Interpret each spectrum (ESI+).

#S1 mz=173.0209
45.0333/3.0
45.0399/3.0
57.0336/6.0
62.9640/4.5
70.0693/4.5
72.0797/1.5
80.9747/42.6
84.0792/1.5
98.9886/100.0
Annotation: C3H10O6P+; most likely C3H9O6P as [M+H]+. No structure assigned. Some main peaks are unassigned, so the spectrum may be mixed. Eluted at 450 s.

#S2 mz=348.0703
97.0284/4.9 <C5H5O2+>
119.0307/1.5
136.0625/100.0
Annotation: [M+H]+ of C10H14N5O7P; best candidate, uncertain: adenosine 5'-monophosphate, Nc1ncnc2c1ncn2C1OC(COP(=O)(O)O)C(O)C1O. Class: Purine nucleotides. Estimated probability 0.69. Eluted at 450 s.
Chance of each structure for C10H14N5O7P [M+H]+: adenosine 5'-monophosphate, Nc1ncnc2c1ncn2C1OC(COP(=O)(O)O)C(O)C1O (0.69); 2'-Adenylic acid, Nc1ncnc2c1ncn2C1OC(CO)C(O)C1OP(=O)(O)O (0.04); 3'-AMP, Nc1ncnc2c1ncn2C1OC(CO)C(OP(=O)(O)O)C1O (0.03); none of these (0.24)

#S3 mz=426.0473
70.0658/5.4 <C4H8N+>
97.0243/5.4
101.0615/2.7
136.0609/100.0
162.0231/2.7
213.0848/2.7
213.1176/2.7
214.0438/2.7
214.0706/2.7
214.1199/2.7
Annotation: C11H17N5O9PS+; most likely C11H16N5O9PS as [M+H]+. No structure assigned. Estimated probability 0.84. Eluted at 450 s.
Chance of each structure for C11H16N5O9PS [M+H]+: CS(=O)(=O)OP(=O)(O)OCC1OC(n2cnc3c(N)ncnc32)C(O)C1O (in silico) (0.19); Nc1ncnc2c1ncn2C1OC(COP(=O)(O)CS(=O)(=O)O)C(O)C1O (0.04); none of these (0.77)

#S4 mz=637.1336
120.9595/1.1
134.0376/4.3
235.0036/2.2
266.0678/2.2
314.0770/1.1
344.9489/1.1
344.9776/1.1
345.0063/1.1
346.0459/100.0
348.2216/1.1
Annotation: [M+Na]+ of C20H31N4O16P, probably CMP-N-acetyl-beta-neuraminate, CC(=O)NC1C(O)CC(OP(=O)(O)OCC2OC(n3ccc(N)nc3=O)C(O)C2O)(C(=O)O)OC1C(O)C(O)CO. Class: Pyrimidine nucleotides. Estimated probability 0.78. Eluted at 450 s.
Chance of each structure for C20H31N4O16P [M+Na]+: CMP-N-acetyl-beta-neuraminate, CC(=O)NC1C(O)CC(OP(=O)(O)OCC2OC(n3ccc(N)nc3=O)C(O)C2O)(C(=O)O)OC1C(O)C(O)CO (0.78); none of these (0.22)

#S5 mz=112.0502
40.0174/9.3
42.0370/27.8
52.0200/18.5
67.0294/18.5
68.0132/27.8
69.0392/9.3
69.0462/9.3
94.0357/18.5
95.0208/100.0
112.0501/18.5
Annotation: Composition C4H6N3O+; not identified further. A better scan would help confirm this. Eluted at 451 s.

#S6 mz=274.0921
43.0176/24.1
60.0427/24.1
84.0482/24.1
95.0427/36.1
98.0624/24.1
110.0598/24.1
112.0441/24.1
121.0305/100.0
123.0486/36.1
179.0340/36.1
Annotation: Tentative composition C11H16NO7+. Some main peaks are unassigned, so the spectrum may be mixed. Eluted at 451 s.

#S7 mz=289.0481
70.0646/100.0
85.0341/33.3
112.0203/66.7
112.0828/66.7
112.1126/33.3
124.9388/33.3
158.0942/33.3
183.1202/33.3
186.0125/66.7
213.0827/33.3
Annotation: Tentative composition C10H13N2O6S+. Another ion of the same compound would help confirm this. Some main peaks are unassigned, so the spectrum may be mixed. Eluted at 451 s.

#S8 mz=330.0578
70.0622/33.3
95.0235/33.3 <C4H3N2O+>
112.0426/100.0
134.0668/33.3
151.0901/33.3
197.0931/33.3 <C9H13N2O3+>
197.1050/33.3
198.0966/66.7 <C7H12N5O2+>
Annotation: Tentative composition C10H13N5O6P+. Another ion of the same compound would help confirm this. Estimated probability 0.51. Eluted at 451 s.

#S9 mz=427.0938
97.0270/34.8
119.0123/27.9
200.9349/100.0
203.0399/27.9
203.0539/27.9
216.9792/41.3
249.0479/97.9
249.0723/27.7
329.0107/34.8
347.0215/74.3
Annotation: No confident formula. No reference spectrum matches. The spectrum may be mixed. Eluted at 451 s.

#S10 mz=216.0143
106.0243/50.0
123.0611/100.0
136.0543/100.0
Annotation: Composition C4H8N3NaO4P+; not identified further. Another ion of the same compound would help confirm this. Some main peaks are unassigned, so the spectrum may be mixed. Eluted at 452 s.

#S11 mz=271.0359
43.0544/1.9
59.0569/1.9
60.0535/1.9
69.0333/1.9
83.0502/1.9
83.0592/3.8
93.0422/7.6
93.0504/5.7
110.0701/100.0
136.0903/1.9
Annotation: Ranked ion formulas (unconfirmed): C8H12N2NaO5S+, score 0.11. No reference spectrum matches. The spectrum may be mixed. Eluted at 452 s.

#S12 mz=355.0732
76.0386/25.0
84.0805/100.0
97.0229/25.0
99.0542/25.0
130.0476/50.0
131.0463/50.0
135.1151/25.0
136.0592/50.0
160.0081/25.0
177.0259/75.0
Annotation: Low-mass fragments fit 84.0805 C5H10N+, 76.0386 C2H6NO2+. Often a marker: 84.0805 (lysine or pipecolate immonium); isomers are possible. Ranked ion formulas (unconfirmed): C12H16N2NaO9+, score 0.41. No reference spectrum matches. Eluted at 452 s.

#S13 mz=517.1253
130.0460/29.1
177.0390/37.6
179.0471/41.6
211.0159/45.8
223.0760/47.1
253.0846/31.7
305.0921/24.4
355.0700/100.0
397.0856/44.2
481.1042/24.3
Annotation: Losses from the precursor: 2 H2O to 481.1042, C6H10O5 to 355.0700. No confident formula. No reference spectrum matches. Eluted at 452 s.

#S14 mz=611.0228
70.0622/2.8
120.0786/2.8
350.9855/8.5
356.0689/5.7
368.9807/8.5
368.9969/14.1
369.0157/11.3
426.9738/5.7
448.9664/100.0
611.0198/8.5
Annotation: Likely inorganic or metal-containing ion. Estimated probability 0.80. Eluted at 452 s.

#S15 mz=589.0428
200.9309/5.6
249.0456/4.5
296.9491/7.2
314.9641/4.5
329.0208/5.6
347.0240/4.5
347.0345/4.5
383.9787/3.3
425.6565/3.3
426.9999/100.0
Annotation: [M+Na]+ of C15H24N2O17P2; a weak lead is Uridine diphosphate glucose, O=c1nc(O)ccn1C1OC(COP(=O)(O)OP(=O)(O)OC2OC(CO)C(O)C(O)C2O)C(O)C1O or something close to it. Class: Pyrimidine nucleotides. Estimated probability 0.52. Eluted at 453 s.
Chance of each structure for C15H24N2O17P2 [M+Na]+: Uridine diphosphate glucose, O=c1nc(O)ccn1C1OC(COP(=O)(O)OP(=O)(O)OC2OC(CO)C(O)C(O)C2O)C(O)C1O (0.31); O=c1ccn(C2OC(COP(=O)(OC3OC(CO)C(O)C(O)C3O)OP(=O)(O)O)C(O)C2O)c(=O)[nH]1 (0.12); O=c1ccn(C2OC(COP(=O)(O)OP(=O)(O)OC3OC(C(O)CO)C(O)C3O)C(O)C2O)c(=O)[nH]1 (0.07); O=CC(O)C(O)C(O)C(CO)OP(=O)(OCC1OC(n2ccc(=O)[nH]c2=O)C(O)C1O)OP(=O)(O)O (0.04); none of these (0.46)

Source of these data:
Organism: Homo sapiens
Acquired on: ABI Sciex 6600 TripleTOF
Sample: material: Cultured cells; genotype: circLARP2 knockout; strain: PLC/PRF/5 (PLC) hepatocellular carcinoma cell line; chromatography: HILIC; ACQUITY UPLC BEH Amide (100 x 2.1mm,1.7um)
Project: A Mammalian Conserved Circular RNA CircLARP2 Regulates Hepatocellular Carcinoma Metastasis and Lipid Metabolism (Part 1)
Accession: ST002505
